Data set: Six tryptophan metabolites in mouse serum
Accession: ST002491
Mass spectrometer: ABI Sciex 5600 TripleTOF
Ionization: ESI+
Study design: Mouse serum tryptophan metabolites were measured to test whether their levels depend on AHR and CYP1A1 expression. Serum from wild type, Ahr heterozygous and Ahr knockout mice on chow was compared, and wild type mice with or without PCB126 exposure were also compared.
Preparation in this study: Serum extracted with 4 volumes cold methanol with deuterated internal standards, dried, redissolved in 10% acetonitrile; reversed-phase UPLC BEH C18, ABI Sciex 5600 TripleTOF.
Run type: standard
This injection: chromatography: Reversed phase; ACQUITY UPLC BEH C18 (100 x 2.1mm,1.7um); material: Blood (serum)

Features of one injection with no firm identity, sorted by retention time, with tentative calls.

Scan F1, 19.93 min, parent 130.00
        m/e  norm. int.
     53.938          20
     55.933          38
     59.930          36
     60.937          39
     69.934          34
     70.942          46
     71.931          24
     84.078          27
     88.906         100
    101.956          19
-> Likely inorganic or metal-containing ion. Confidence 0.80.

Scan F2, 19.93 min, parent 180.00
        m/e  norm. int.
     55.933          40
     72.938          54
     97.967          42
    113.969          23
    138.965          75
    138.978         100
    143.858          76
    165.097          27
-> Likely inorganic or metal-containing ion. A better scan would help confirm this. Confidence 0.78.

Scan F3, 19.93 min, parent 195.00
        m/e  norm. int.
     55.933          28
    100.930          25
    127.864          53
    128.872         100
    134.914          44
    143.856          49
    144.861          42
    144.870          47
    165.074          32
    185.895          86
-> Likely inorganic or metal-containing ion. A better scan would help confirm this. Confidence 0.78.

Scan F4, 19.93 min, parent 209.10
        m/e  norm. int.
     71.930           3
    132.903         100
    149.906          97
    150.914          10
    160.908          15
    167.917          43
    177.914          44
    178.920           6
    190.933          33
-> Likely inorganic or metal-containing ion. Confidence 0.80.

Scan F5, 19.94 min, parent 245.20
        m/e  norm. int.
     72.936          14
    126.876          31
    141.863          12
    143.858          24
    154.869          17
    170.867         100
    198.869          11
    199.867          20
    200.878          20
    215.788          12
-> Likely inorganic or metal-containing ion. Confidence 0.80.

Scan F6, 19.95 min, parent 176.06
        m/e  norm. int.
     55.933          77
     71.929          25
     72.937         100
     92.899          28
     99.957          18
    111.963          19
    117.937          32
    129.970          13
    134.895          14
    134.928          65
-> Likely inorganic or metal-containing ion. Confidence 0.80.

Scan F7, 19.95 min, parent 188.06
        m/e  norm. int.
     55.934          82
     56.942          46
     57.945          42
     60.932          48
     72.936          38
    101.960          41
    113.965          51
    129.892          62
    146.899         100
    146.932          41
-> Likely inorganic or metal-containing ion. A better scan would help confirm this. Confidence 0.78.

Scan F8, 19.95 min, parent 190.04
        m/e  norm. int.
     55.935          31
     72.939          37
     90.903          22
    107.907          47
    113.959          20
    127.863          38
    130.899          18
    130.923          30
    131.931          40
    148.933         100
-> Likely inorganic or metal-containing ion. Confidence 0.80.

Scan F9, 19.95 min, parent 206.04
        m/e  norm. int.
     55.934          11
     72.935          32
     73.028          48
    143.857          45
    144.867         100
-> Likely inorganic or metal-containing ion. Confidence 0.80.

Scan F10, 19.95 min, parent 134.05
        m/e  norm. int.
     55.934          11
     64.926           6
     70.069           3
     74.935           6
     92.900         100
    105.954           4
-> Likely inorganic or metal-containing ion. Confidence 0.80.

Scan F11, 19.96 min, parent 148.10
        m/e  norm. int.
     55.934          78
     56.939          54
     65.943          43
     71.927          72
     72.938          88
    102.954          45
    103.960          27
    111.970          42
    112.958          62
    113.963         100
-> Likely inorganic or metal-containing ion. Confidence 0.80.

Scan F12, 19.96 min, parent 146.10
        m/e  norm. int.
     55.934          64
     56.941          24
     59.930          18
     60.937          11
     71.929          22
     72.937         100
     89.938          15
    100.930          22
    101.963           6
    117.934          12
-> Likely inorganic or metal-containing ion. Confidence 0.80.

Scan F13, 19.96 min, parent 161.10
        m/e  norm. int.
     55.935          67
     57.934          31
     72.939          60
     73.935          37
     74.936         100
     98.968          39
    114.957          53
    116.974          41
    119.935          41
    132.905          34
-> Likely inorganic or metal-containing ion. Confidence 0.80. The spectrum may be mixed.

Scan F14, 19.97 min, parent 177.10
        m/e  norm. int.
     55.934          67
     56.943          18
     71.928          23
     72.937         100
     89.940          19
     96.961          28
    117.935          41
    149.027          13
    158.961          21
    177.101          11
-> Likely inorganic or metal-containing ion. Confidence 0.80.

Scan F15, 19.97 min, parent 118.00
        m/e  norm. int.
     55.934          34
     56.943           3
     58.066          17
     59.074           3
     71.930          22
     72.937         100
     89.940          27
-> Likely inorganic or metal-containing ion. Confidence 0.80.
